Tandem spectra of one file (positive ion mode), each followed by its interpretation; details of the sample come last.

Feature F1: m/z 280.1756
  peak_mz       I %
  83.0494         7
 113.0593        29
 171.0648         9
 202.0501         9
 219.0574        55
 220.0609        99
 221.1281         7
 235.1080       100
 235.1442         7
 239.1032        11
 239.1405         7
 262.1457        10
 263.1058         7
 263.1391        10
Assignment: Ion formula probably C12H26NO6+. This ion alone may not settle the call. Eluted at 2.6 min.

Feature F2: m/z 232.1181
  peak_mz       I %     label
  79.0544        14   C6H7+
  87.0442        22 C4H7O2+
  96.0809        53 C6H10N+
  97.0648        27  C6H9O+
 111.0805       100 C7H11O+
 112.0758        64 C6H10NO+
 124.0760        20 C7H10NO+
 125.0599        17 C7H9O2+
 139.0752        20 C8H11O2+ loss of C2H7NO3
 140.0707        31 C7H10NO2+ loss of C3H8O3
 141.0913        16 C8H13O2+ loss of C2H5NO3
 143.1068        16 C8H15O2+ loss of C2H3NO3
 144.0657        18 C6H10NO3+ loss of C4H8O2
 186.1277        50
Assignment: Ion C10H18NO5+, likely [M+H]+ of C10H17NO5; structure open. (p = 0.74). Eluted at 2.8 min.

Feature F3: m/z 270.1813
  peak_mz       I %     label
 225.1237       100 C11H17N2O3+ loss of C2H7N
 234.1140         4
 252.1217         4
 253.1198        12
Assignment: Ion formula probably C13H24N3O3+. This ion alone may not settle the call. (p = 0.82). Eluted at 2.8 min.

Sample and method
Source given for the study: environmental samples
Instrument: Q Exactive
Study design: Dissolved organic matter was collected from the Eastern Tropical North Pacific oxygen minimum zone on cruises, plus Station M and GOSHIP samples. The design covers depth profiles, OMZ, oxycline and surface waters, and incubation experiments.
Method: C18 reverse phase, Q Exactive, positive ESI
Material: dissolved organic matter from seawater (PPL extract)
Extract: solid phase extraction (PPL), methanol
Dataset: Lab ETNP 2017 and 2018
Repository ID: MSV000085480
